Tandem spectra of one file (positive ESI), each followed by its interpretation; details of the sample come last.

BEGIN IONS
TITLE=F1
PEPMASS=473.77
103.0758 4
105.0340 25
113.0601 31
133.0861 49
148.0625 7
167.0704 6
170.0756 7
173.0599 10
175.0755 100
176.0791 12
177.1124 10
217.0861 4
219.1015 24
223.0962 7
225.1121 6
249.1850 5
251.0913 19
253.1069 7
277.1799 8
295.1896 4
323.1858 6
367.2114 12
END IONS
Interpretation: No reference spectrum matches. Formula: undetermined. By mass alone: 148.0625 C6H6N5+, 113.0601 C6H9O2+. tR 10.4 min.

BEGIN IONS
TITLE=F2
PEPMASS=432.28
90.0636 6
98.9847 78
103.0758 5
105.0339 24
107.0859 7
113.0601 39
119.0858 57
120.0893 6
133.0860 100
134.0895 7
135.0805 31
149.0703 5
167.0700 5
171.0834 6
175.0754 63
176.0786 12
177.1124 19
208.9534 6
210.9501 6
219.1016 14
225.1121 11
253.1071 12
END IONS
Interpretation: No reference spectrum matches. Formula: undetermined. By mass alone: 119.0858 C9H11+, 113.0601 C6H9O2+, 107.0859 C8H11+, 103.0758 C5H11O2+. tR 10.4 min.

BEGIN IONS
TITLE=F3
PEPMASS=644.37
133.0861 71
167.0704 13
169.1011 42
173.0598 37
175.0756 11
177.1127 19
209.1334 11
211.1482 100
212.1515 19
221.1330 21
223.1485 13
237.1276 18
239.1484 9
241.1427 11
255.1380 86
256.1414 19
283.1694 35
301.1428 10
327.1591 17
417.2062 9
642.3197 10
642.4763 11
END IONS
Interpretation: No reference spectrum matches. Formula: undetermined. tR 10.5 min.

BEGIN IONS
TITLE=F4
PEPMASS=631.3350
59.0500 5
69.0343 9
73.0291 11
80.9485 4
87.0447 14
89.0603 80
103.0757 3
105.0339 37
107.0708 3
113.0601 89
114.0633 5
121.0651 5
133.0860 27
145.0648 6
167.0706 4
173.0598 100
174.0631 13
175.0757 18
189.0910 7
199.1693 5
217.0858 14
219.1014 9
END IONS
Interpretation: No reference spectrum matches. Formula: undetermined. By mass alone: 121.0651 C8H9O+, 113.0601 C6H9O2+, 89.0603 C4H9O2+, 87.0447 C4H7O2+, 73.0291 C3H5O2+, 69.0343 C4H5O+, 59.0500 C3H7O+. tR 10.5 min.

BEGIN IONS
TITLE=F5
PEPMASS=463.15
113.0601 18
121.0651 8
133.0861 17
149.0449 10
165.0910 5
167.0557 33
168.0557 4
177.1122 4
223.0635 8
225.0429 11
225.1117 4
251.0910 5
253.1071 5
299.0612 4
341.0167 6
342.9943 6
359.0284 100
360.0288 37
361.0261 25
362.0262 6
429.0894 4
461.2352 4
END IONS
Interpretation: Likely siloxane background ion. Confidence 0.95. tR 10.5 min.

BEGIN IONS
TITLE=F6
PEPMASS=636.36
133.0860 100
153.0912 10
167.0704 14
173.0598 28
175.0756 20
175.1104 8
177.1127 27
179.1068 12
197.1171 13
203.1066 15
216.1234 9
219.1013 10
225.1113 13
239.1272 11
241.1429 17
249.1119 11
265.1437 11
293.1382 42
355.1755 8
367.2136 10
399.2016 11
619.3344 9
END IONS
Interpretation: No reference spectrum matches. Formula: undetermined. tR 10.4 min.

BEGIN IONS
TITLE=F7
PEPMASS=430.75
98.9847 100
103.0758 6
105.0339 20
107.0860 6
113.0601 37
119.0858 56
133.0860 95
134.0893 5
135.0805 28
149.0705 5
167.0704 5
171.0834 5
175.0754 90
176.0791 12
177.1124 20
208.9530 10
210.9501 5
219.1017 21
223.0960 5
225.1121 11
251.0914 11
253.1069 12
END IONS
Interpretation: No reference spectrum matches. Formula: undetermined. By mass alone: 119.0858 C9H11+, 113.0601 C6H9O2+, 107.0860 C8H11+, 103.0758 C5H11O2+. tR 10.4 min.

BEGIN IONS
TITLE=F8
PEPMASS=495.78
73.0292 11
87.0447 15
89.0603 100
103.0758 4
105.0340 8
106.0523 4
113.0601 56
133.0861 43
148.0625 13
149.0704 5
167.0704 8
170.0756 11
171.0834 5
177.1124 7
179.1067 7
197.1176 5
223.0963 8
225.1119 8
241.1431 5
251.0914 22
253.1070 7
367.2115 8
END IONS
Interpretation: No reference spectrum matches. Formula: undetermined. By mass alone: 148.0625 C6H6N5+, 113.0601 C6H9O2+, 89.0603 C4H9O2+, 87.0447 C4H7O2+, 73.0292 C3H5O2+. tR 10.5 min.

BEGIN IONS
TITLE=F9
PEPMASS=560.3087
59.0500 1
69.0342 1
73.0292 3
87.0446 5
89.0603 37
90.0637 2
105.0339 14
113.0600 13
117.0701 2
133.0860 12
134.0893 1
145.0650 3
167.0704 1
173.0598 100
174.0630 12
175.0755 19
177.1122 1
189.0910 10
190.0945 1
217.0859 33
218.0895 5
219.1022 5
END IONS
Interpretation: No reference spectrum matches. Formula: undetermined. By mass alone: 113.0600 C6H9O2+, 89.0603 C4H9O2+. tR 10.4 min.

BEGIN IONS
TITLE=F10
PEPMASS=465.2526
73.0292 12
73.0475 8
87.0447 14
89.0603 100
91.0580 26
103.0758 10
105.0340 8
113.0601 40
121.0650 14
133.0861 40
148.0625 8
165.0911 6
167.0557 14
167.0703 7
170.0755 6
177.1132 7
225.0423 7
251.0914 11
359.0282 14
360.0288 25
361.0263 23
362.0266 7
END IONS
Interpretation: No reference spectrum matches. Formula: undetermined. By mass alone: 148.0625 C6H6N5+, 121.0650 C8H9O+, 113.0601 C6H9O2+, 103.0758 C5H11O2+, 89.0603 C4H9O2+, 87.0447 C4H7O2+, 73.0292 C3H5O2+. tR 10.5 min.

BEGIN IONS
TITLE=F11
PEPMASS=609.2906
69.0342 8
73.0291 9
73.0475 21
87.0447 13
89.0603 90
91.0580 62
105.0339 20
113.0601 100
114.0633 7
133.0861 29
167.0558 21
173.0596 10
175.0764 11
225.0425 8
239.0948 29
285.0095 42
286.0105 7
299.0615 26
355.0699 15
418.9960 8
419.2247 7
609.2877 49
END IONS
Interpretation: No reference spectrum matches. Formula: undetermined. By mass alone: 113.0601 C6H9O2+, 89.0603 C4H9O2+, 87.0447 C4H7O2+, 73.0291 C3H5O2+, 69.0342 C4H5O+. tR 10.5 min.

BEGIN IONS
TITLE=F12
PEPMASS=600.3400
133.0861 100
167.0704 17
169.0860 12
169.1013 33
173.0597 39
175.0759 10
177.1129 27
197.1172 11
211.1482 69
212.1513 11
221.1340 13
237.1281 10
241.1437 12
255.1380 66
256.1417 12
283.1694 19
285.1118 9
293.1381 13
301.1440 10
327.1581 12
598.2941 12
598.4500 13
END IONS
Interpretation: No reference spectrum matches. Formula: undetermined. By mass alone: 169.1013 C13H13+. tR 10.4 min.

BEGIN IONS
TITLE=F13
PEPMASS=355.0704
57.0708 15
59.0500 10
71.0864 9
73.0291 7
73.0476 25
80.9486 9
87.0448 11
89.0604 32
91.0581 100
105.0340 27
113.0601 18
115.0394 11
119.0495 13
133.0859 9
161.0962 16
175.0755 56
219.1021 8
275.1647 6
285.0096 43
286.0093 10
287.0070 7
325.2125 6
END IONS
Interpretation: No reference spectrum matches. Formula: undetermined. By mass alone: 115.0394 C5H7O3+, 113.0601 C6H9O2+, 89.0604 C4H9O2+, 87.0448 C4H7O2+, 73.0291 C3H5O2+, 71.0864 C5H11+. tR 10.5 min.

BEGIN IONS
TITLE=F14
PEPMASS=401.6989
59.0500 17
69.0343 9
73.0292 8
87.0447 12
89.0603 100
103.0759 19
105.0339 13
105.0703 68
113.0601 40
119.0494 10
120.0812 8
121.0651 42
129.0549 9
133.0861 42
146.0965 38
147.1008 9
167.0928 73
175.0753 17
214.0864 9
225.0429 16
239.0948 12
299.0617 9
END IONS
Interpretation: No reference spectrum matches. Formula: undetermined. By mass alone: 146.0965 C10H12N+, 129.0549 C6H9O3+, 121.0651 C8H9O+, 120.0812 C8H10N+, 113.0601 C6H9O2+, 105.0703 C8H9+, 103.0759 C5H11O2+, 89.0603 C4H9O2+, 87.0447 C4H7O2+, 73.0292 C3H5O2+, 69.0343 C4H5O+, 59.0500 C3H7O+. tR 10.4 min.

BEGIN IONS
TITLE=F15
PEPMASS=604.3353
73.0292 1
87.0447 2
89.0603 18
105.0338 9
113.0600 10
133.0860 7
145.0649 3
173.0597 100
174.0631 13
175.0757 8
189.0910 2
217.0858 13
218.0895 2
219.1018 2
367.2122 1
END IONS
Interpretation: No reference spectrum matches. Formula: undetermined. By mass alone: 113.0600 C6H9O2+, 89.0603 C4H9O2+. tR 10.4 min.

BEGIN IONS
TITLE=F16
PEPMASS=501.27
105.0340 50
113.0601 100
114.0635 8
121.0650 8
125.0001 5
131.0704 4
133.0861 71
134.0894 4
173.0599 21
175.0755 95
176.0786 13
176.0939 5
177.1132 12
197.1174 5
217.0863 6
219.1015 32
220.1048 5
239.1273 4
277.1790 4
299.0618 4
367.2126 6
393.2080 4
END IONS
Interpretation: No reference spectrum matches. Formula: undetermined. By mass alone: 121.0650 C8H9O+, 113.0601 C6H9O2+. tR 10.5 min.

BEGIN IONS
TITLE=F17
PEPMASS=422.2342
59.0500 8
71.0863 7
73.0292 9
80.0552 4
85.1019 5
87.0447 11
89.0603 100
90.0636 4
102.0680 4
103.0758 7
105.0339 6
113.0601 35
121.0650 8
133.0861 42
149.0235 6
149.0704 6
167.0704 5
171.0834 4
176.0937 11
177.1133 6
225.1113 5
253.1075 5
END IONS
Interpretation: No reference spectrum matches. Formula: undetermined. By mass alone: 121.0650 C8H9O+, 113.0601 C6H9O2+, 103.0758 C5H11O2+, 89.0603 C4H9O2+, 87.0447 C4H7O2+, 73.0292 C3H5O2+, 71.0863 C5H11+, 59.0500 C3H7O+. tR 10.5 min.

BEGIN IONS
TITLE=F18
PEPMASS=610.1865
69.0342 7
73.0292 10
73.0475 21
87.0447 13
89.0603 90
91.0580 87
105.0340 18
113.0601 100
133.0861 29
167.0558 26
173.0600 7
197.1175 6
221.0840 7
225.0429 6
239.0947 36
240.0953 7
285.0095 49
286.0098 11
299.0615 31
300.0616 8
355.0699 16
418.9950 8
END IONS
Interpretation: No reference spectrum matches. Formula: undetermined. By mass alone: 113.0601 C6H9O2+, 89.0603 C4H9O2+, 87.0447 C4H7O2+, 73.0292 C3H5O2+, 69.0342 C4H5O+. tR 10.4 min.

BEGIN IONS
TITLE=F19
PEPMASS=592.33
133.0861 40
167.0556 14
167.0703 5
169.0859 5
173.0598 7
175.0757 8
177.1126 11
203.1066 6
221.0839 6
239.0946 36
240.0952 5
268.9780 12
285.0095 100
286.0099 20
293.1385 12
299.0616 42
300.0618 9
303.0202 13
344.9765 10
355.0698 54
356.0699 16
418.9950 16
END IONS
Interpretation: Likely siloxane background ion. Confidence 0.95. tR 10.4 min.

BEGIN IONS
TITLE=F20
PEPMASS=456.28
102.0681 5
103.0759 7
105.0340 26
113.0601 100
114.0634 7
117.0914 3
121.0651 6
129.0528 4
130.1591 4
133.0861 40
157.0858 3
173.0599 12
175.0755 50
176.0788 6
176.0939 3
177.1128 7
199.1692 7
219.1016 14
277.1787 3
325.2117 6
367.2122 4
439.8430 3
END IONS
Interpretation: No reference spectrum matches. Formula: undetermined. By mass alone: 121.0651 C8H9O+, 113.0601 C6H9O2+, 103.0759 C5H11O2+. tR 10.4 min.

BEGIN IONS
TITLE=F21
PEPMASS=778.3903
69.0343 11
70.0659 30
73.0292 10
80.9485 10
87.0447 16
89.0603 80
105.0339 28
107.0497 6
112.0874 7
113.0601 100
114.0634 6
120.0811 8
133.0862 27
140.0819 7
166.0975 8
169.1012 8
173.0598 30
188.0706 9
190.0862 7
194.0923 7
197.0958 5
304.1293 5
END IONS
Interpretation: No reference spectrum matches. Formula: undetermined. By mass alone: 140.0819 C6H10N3O+, 120.0811 C8H10N+, 113.0601 C6H9O2+, 112.0874 C5H10N3+, 107.0497 C7H7O+, 89.0603 C4H9O2+, 87.0447 C4H7O2+, 73.0292 C3H5O2+, 70.0659 C4H8N+, 69.0343 C4H5O+. tR 10.5 min.

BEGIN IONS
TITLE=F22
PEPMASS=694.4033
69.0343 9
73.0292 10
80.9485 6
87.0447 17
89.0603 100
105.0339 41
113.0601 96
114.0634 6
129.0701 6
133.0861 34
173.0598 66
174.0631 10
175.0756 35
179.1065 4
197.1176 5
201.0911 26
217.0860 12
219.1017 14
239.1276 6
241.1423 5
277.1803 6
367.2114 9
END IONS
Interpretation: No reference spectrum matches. Formula: undetermined. By mass alone: 129.0701 C10H9+, 113.0601 C6H9O2+, 89.0603 C4H9O2+, 87.0447 C4H7O2+, 73.0292 C3H5O2+, 69.0343 C4H5O+. tR 10.5 min.

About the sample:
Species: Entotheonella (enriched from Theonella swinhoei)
MS platform: Q Exactive
Study: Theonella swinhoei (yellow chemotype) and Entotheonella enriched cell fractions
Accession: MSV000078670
